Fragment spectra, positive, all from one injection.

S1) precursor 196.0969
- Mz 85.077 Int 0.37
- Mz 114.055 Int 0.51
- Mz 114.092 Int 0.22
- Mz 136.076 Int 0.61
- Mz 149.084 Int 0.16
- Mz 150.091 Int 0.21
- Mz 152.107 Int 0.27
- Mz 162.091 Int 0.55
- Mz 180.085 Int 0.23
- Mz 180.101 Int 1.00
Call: Composition C10H14NO3+; not identified further. Eluted at 117 s.

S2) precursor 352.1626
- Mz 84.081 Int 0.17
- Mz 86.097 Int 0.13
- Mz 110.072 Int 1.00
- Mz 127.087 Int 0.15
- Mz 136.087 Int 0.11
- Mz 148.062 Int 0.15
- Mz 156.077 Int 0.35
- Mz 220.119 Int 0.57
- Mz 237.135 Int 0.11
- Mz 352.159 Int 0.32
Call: By mass alone: 156.077 C6H10N3O2+, 148.062 C6H6N5+, 136.087 C7H10N3+, 127.087 C6H11N2O+, 110.072 C5H8N3+, 86.097 C5H12N+, 84.081 C5H10N+. Possible markers: 110.072 (histidine immonium), 84.081 (lysine or pipecolate immonium). Eluted at 118 s.

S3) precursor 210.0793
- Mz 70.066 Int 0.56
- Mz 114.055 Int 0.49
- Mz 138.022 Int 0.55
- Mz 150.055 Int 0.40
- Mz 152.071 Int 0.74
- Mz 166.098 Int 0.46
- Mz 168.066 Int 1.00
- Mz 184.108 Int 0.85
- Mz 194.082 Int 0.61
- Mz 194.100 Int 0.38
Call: Tentative composition C7H16NO4S+. A better scan would help confirm this. Much of the strong signal is not assigned to this ion. Eluted at 119 s.

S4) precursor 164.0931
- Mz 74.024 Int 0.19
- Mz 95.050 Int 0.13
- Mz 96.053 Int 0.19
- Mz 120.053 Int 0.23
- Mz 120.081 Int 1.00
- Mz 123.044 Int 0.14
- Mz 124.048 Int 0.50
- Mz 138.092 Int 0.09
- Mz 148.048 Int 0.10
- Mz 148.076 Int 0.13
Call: Tentative composition C7H10N5+. A better scan would help confirm this. Much of the strong signal is not assigned to this ion. Eluted at 122 s.

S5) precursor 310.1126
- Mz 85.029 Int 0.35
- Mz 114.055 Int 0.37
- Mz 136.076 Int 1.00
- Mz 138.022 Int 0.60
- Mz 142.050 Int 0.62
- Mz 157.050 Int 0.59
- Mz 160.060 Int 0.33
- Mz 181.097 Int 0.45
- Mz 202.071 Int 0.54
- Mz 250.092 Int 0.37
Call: Tentative composition C11H20NO9+. A better scan would help confirm this. Eluted at 123 s.
Peak assignments: m/z 85.029 C4H5O2+; m/z 114.055 C5H8NO2+; m/z 136.076 C8H10NO+; m/z 142.050 C6H8NO3+; m/z 157.050 C7H9O4+; m/z 160.060 C6H10NO4+; m/z 202.071 C8H12NO5+; m/z 250.092 C9H16NO7+ loss of C2H4O2

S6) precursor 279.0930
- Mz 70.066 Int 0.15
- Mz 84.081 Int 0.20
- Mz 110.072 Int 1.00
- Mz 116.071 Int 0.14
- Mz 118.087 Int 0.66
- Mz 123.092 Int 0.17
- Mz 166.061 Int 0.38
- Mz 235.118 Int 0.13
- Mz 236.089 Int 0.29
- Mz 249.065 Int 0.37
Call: Mass differences fit HNCO to 236.089. By mass alone: 123.092 C7H11N2+, 110.072 C5H8N3+, 84.081 C5H10N+. Possible markers: 110.072 (histidine immonium), 84.081 (lysine or pipecolate immonium). Eluted at 124 s.

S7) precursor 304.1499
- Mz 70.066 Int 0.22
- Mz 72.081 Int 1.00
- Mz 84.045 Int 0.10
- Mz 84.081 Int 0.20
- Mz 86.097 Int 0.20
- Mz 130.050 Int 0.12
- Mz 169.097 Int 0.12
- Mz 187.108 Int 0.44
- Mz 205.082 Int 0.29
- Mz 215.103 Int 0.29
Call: Ion C12H22N3O6+, likely [M+H]+ of C12H21N3O6; structure open. Eluted at 126 s.
Peak assignments: m/z 70.066 C4H8N+; m/z 72.081 C4H10N+; m/z 84.045 C4H6NO+; m/z 84.081 C5H10N+; m/z 86.097 C5H12N+; m/z 130.050 C5H8NO3+; m/z 169.097 C8H13N2O2+; m/z 187.108 C8H15N2O3+; m/z 205.082 C7H13N2O5+ loss of C5H9NO; m/z 215.103 C9H15N2O4+ loss of C3H7NO2
Possible structures for C12H21N3O6 [M+H]+ (probability): Val-Asp-Ala, CC(NC(=O)C(CC(=O)O)NC(=O)C(N)C(C)C)C(=O)O (30%); none of these (70%)

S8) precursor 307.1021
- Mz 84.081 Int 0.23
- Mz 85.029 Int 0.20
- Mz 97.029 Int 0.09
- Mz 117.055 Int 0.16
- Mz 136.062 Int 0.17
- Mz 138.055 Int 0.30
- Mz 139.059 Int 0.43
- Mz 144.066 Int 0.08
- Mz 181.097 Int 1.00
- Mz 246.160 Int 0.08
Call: By mass alone: 144.066 C6H10NO3+, 138.055 C7H8NO2+, 136.062 C5H6N5+, 117.055 C5H9O3+, 97.029 C5H5O2+, 85.029 C4H5O2+, 84.081 C5H10N+. Possible markers: 136.062 (protonated adenine), 84.081 (lysine or pipecolate immonium). Eluted at 129 s.

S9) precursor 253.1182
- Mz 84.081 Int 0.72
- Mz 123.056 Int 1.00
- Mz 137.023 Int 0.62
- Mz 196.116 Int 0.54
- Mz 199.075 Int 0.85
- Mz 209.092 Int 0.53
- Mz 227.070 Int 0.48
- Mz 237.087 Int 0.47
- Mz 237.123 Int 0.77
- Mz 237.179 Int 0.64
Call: Ion C12H17N2O4+, likely [M+H]+ of C12H16N2O4; structure open. Eluted at 131 s.
Peak assignments: m/z 84.081 C5H10N+; m/z 123.056 C6H7N2O+; m/z 137.023 C7H5O3+; m/z 209.092 C10H13N2O3+ loss of C2H4O; m/z 237.087 C11H13N2O4+ loss of CH4

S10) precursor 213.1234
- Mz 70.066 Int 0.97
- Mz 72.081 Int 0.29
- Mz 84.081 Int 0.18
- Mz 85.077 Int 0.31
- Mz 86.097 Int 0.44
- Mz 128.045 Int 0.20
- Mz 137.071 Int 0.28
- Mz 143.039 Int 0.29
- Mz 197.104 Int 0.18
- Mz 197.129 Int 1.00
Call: Tentative composition C10H17N2O3+. Likely class: Carboxylic acids and derivatives. Eluted at 131 s.
Peak assignments: m/z 70.066 C4H8N+; m/z 72.081 C4H10N+; m/z 84.081 C5H10N+; m/z 85.077 C4H9N2+; m/z 86.097 C5H12N+; m/z 137.071 C7H9N2O+ loss of C3H8O2; m/z 197.104 C10H15NO3+•

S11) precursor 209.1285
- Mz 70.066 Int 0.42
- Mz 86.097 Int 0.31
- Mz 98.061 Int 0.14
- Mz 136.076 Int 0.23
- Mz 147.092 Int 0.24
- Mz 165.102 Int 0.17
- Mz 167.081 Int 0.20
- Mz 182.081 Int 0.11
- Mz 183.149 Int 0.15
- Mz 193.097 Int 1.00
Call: Tentative composition C11H17N2O2+. Eluted at 132 s.
Peak assignments: m/z 70.066 C4H8N+; m/z 86.097 C5H12N+; m/z 98.061 C5H8NO+; m/z 136.076 C8H10NO+ loss of C3H7NO; m/z 147.092 C9H11N2+ loss of C2H6O2; m/z 165.102 C9H13N2O+ loss of C2H4O; m/z 167.081 C8H11N2O2+ loss of C3H6; m/z 193.097 C10H13N2O2+ loss of CH4

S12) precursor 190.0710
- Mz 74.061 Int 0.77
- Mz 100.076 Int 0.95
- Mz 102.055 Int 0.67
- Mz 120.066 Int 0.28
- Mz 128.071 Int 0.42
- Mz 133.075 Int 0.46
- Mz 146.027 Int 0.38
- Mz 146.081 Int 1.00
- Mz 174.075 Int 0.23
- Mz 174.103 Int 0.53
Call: Ion C7H12NO5+, likely [M+H]+ of C7H11NO5; structure open. Eluted at 135 s.
Peak assignments: m/z 74.061 C3H8NO+; m/z 100.076 C5H10NO+ loss of C2H2O4; m/z 102.055 C4H8NO2+ loss of C3H4O3; m/z 120.066 C4H10NO3+ loss of C3H2O2; m/z 128.071 C6H10NO2+ loss of CH2O3; m/z 146.081 C6H12NO3+ loss of CO2

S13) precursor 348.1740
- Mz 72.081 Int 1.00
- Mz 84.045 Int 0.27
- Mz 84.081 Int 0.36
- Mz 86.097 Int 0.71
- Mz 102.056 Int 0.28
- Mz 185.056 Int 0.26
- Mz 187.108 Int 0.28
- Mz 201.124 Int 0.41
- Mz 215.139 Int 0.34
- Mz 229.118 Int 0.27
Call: By mass alone: 102.056 C4H8NO2+, 86.097 C5H12N+, 84.081 C5H10N+, 84.045 C4H6NO+. Possible markers: 86.097 (leucine or isoleucine immonium), 84.081 (lysine or pipecolate immonium), 84.045 (glutamate or glutamine fragment). Eluted at 135 s.

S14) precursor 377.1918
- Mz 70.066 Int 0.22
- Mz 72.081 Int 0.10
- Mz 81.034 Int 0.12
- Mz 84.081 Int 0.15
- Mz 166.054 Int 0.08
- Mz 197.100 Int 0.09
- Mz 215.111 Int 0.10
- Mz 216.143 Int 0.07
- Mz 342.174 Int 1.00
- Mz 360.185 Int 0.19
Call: Tentative composition C16H29N2O8+. The call may need more than this one scan. Much of the strong signal is not assigned to this ion. Eluted at 136 s.

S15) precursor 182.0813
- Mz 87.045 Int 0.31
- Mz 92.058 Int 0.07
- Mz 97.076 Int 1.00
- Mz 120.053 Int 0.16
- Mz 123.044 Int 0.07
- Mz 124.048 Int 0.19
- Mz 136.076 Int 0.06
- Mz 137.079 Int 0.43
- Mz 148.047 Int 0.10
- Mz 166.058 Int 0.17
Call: Tentative composition C9H12NO3+. A better scan would help confirm this. Much of the strong signal is not assigned to this ion. Eluted at 137 s.

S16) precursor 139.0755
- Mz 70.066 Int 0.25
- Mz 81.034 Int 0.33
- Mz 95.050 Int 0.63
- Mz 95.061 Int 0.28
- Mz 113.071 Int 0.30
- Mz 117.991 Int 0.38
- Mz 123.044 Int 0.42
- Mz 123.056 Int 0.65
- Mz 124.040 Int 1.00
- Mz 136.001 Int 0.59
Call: By mass alone: 123.056 C6H7N2O+, 123.044 C7H7O2+, 95.061 C5H7N2+, 95.050 C6H7O+. Eluted at 137 s.

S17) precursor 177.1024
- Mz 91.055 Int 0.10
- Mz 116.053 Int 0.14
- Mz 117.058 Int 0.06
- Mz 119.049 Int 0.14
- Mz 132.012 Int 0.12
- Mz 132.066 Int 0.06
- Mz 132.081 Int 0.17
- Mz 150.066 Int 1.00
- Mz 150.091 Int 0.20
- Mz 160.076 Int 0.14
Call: Ion C10H13N2O+, likely [M+H]+ of C10H12N2O; structure open. Much of the strong signal is not assigned to this ion. Eluted at 138 s.

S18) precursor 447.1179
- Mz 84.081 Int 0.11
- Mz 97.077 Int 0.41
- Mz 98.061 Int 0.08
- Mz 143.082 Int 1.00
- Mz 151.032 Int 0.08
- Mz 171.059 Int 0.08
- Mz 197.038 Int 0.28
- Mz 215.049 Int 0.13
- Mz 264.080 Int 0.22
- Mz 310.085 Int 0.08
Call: [M+H]+ of C16H22N4O9S; best candidate, uncertain: Cephamycin C, COC1(NC(=O)CCCC(N)C(=O)O)C(=O)N2C(C(=O)O)=C(COC(N)=O)CSC21. Eluted at 141 s.
Peak assignments: m/z 84.081 C5H10N+; m/z 97.077 C5H9N2+; m/z 98.061 C5H8NO+; m/z 143.082 C6H11N2O2+; m/z 151.032 C7H7N2S+; m/z 171.059 C7H11N2OS+; m/z 264.080 C12H14N3O2S+
Possible structures for C16H22N4O9S [M+H]+ (probability): Cephamycin C, COC1(NC(=O)CCCC(N)C(=O)O)C(=O)N2C(C(=O)O)=C(COC(N)=O)CSC21 (68%); none of these (32%)

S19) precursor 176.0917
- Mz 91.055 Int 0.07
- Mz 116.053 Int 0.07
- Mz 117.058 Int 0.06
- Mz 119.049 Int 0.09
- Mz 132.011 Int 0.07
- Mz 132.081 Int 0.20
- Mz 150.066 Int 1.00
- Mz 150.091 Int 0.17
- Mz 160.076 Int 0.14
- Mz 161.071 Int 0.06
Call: Composition C7H14NO4+; not identified further. A better scan would help confirm this. Much of the strong signal is not assigned to this ion. Eluted at 142 s.

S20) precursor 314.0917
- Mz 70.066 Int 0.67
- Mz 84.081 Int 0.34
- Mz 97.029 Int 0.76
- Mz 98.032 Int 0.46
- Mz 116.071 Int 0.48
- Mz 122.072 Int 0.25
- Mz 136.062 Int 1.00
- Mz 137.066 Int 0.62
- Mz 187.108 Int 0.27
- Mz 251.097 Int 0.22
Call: [M+H]+ of C11H15N5O4S; best candidate, uncertain: 5'-Deoxy-5'-(methylsulfinyl)adenosine, C[S+]([O-])CC1OC(n2cnc3c(N)ncnc32)C(O)C1O. Likely class: 5'-deoxyribonucleosides. A better scan would help confirm this. Eluted at 143 s.
Peak assignments: m/z 70.066 C4H8N+; m/z 84.081 C5H10N+; m/z 97.029 C5H5O2+; m/z 116.071 C5H10NO2+; m/z 122.072 C6H8N3+; m/z 136.062 C5H6N5+; m/z 187.108 C8H15N2O3+
Possible structures for C11H15N5O4S [M+H]+ (probability): 5'-Deoxy-5'-(methylsulfinyl)adenosine, C[S+]([O-])CC1OC(n2cnc3c(N)ncnc32)C(O)C1O (66%); none of these (34%)

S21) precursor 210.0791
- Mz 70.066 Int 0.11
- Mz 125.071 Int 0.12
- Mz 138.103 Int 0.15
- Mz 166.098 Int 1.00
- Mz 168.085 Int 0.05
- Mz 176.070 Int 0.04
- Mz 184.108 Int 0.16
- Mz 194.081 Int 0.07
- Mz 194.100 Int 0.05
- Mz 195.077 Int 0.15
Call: Tentative composition C7H16NO4S+. A better scan would help confirm this. Much of the strong signal is not assigned to this ion. Eluted at 143 s.

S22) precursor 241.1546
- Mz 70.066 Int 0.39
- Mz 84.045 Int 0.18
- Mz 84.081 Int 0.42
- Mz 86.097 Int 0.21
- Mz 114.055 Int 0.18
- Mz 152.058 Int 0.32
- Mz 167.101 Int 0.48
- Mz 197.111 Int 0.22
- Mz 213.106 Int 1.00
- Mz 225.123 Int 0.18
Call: Tentative composition C12H21N2O3+. A better scan would help confirm this. Eluted at 144 s.
Peak assignments: m/z 70.066 C4H8N+; m/z 84.045 C4H6NO+; m/z 84.081 C5H10N+; m/z 86.097 C5H12N+; m/z 114.055 C5H8NO2+; m/z 152.058 C7H8N2O2+•; m/z 225.123 C11H17N2O3+ loss of CH4

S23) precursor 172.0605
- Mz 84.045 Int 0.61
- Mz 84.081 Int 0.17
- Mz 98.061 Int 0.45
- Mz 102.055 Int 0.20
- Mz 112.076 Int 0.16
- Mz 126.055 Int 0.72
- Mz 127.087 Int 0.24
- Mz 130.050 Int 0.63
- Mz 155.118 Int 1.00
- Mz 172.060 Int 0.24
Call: Ion C7H10NO4+, likely [M+H]+ of C7H9NO4; structure open. Eluted at 145 s.
Peak assignments: m/z 84.045 C4H6NO+ loss of C3H4O3; m/z 84.081 C5H10N+ loss of C2O4; m/z 98.061 C5H8NO+ loss of C2H2O3; m/z 102.055 C4H8NO2+ loss of C3H2O2; m/z 126.055 C6H8NO2+ loss of CH2O2; m/z 130.050 C5H8NO3+ loss of C2H2O; m/z 172.060 precursor

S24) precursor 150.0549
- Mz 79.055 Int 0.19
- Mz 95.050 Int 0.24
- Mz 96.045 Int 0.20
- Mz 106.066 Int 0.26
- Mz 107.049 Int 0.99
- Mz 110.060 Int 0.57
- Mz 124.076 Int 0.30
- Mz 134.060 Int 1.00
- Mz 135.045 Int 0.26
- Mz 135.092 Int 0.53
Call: Composition C8H8NO2+; not identified further. Eluted at 147 s.
Peak assignments: m/z 79.055 C6H7+ loss of C2HNO2; m/z 95.050 C6H7O+ loss of C2HNO; m/z 96.045 C5H6NO+ loss of C3H2O; m/z 106.066 C7H8N+ loss of CO2; m/z 107.049 C7H7O+ loss of HNCO

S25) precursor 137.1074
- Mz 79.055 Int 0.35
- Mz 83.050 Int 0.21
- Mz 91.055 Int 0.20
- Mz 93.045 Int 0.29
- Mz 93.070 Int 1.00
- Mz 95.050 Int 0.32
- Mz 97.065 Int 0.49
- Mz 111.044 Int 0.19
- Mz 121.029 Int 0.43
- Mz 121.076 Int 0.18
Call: Tentative composition C8H13N2+. Much of the strong signal is not assigned to this ion. Eluted at 147 s.

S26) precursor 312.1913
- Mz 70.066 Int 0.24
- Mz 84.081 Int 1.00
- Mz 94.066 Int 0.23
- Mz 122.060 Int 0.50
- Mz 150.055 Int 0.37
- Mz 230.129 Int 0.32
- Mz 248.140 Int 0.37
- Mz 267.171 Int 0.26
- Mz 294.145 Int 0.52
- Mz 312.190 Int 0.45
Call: Ion C15H26N3O4+, likely [M+H]+ of C15H25N3O4; structure open. A better scan would help confirm this. Eluted at 148 s.
Peak assignments: m/z 70.066 C4H8N+; m/z 84.081 C5H10N+; m/z 94.066 C6H8N+; m/z 122.060 C7H8NO+; m/z 150.055 C8H8NO2+; m/z 230.129 C13H16N3O+ loss of C2H10O3; m/z 248.140 C13H18N3O2+ loss of C2H8O2; m/z 267.171 C14H23N2O3+ loss of CH3NO; m/z 312.190 precursor
Possible structures for C15H25N3O4 [M+H]+ (probability): Val-pro-pro, CC(C)C(N)C(=O)N1CCCC1C(=O)N1CCCC1C(=O)O (31%); Pro-Val-Pro, CC(C)C(NC(=O)C1CCCN1)C(=O)N1CCCC1C(=O)O (4%); CCCC(N)C(=O)N1CCCC1C(=O)N1CCCC1C(=O)O (in silico) (3%); none of these (62%)

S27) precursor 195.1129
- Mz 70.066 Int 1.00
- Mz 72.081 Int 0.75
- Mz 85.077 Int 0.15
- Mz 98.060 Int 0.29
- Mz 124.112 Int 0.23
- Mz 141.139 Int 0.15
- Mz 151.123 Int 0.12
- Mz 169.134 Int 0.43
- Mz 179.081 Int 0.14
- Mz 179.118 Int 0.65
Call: Ion C10H15N2O2+, likely [M+H]+ of C10H14N2O2; structure open. Eluted at 150 s.
Peak assignments: m/z 70.066 C4H8N+; m/z 72.081 C4H10N+; m/z 85.077 C4H9N2+; m/z 98.060 C5H8NO+ loss of C5H7NO; m/z 124.112 C8H14N+ loss of C2HNO2; m/z 151.123 C9H15N2+ loss of CO2; m/z 179.081 C9H11N2O2+ loss of CH4

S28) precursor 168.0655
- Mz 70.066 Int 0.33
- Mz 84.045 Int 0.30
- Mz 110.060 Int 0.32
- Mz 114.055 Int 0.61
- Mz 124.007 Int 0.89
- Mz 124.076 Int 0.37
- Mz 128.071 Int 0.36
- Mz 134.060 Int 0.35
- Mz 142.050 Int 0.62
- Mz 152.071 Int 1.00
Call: Composition C8H10NO3+; not identified further. Eluted at 151 s.
Peak assignments: m/z 70.066 C4H8N+ loss of C4H2O3; m/z 84.045 C4H6NO+ loss of C4H4O2; m/z 110.060 C6H8NO+ loss of C2H2O2; m/z 114.055 C5H8NO2+ loss of C3H2O; m/z 124.076 C7H10NO+ loss of CO2; m/z 142.050 C6H8NO3+ loss of C2H2

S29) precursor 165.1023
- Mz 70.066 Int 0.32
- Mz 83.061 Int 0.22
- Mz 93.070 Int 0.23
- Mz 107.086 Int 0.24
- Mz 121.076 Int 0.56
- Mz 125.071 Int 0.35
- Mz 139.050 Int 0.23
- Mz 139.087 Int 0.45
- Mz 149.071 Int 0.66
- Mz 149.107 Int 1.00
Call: Composition C9H13N2O+; not identified further. Eluted at 151 s.
Peak assignments: m/z 70.066 C4H8N+ loss of C5H5NO; m/z 83.061 C4H7N2+ loss of C5H6O; m/z 93.070 C7H9+ loss of C2H4N2O; m/z 107.086 C8H11+ loss of CH2N2O; m/z 121.076 C7H9N2+ loss of C2H4O; m/z 125.071 C6H9N2O+ loss of C3H4; m/z 139.087 C7H11N2O+ loss of C2H2; m/z 149.071 C8H9N2O+ loss of CH4

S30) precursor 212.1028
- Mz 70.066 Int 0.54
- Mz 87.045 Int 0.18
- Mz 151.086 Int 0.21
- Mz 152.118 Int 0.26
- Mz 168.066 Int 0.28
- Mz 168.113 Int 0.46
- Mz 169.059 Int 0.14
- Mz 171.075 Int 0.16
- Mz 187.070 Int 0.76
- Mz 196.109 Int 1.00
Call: Composition C9H14N3O3+; not identified further. A better scan would help confirm this. Eluted at 157 s.

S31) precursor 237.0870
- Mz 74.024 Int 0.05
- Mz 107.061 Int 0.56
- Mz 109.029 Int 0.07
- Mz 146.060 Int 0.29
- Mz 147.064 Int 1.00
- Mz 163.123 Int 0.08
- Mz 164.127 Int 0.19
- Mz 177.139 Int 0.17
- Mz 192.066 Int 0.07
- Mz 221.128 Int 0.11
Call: Tentative composition C11H13N2O4+. A better scan would help confirm this. Much of the strong signal is not assigned to this ion. Eluted at 157 s.

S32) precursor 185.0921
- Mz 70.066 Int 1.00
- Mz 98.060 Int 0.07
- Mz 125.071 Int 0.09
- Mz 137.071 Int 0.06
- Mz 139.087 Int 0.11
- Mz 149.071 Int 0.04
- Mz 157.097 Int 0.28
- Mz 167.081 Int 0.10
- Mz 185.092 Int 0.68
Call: Ion C8H13N2O3+, likely [M+H]+ of C8H12N2O3; structure open. Eluted at 158 s.
Peak assignments: m/z 70.066 C4H8N+; m/z 98.060 C5H8NO+ loss of C3H5NO2; m/z 125.071 C6H9N2O+ loss of C2H4O2; m/z 137.071 C7H9N2O+ loss of CH4O2; m/z 139.087 C7H11N2O+ loss of CH2O2; m/z 157.097 C7H13N2O2+ loss of CO; m/z 167.081 C8H11N2O2+ loss of H2O; m/z 185.092 precursor
Possible structures for C8H12N2O3 [M+H]+ (probability): O=C1NC(CO)C(=O)N2CCCC12 (17%); none of these (83%)

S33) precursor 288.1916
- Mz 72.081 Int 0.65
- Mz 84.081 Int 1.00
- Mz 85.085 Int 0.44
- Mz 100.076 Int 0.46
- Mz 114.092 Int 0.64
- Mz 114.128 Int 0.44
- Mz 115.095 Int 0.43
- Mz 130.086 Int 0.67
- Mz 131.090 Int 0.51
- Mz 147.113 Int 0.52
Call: Ion C13H26N3O4+, likely [M+H]+ of C13H25N3O4; structure open. Eluted at 159 s.
Peak assignments: m/z 72.081 C4H10N+; m/z 84.081 C5H10N+; m/z 100.076 C5H10NO+; m/z 114.092 C6H12NO+; m/z 114.128 C7H16N+; m/z 130.086 C6H12NO2+; m/z 147.113 C6H15N2O2+

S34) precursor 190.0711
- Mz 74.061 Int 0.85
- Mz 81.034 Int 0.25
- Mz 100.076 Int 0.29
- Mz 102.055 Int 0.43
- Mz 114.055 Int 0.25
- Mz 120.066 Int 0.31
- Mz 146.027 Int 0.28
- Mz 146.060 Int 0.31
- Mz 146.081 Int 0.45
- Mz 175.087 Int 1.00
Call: Ion C7H12NO5+, likely [M+H]+ of C7H11NO5; structure open. Eluted at 161 s.
Peak assignments: m/z 74.061 C3H8NO+; m/z 81.034 C5H5O+; m/z 100.076 C5H10NO+ loss of C2H2O4; m/z 102.055 C4H8NO2+ loss of C3H4O3; m/z 114.055 C5H8NO2+ loss of C2H4O3; m/z 120.066 C4H10NO3+ loss of C3H2O2; m/z 146.081 C6H12NO3+ loss of CO2

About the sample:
Source: Streptomyces cattleya
Acquired on: Q Exactive
Sample: genotype: wild type; medium: R5A; extract: methanol
Title: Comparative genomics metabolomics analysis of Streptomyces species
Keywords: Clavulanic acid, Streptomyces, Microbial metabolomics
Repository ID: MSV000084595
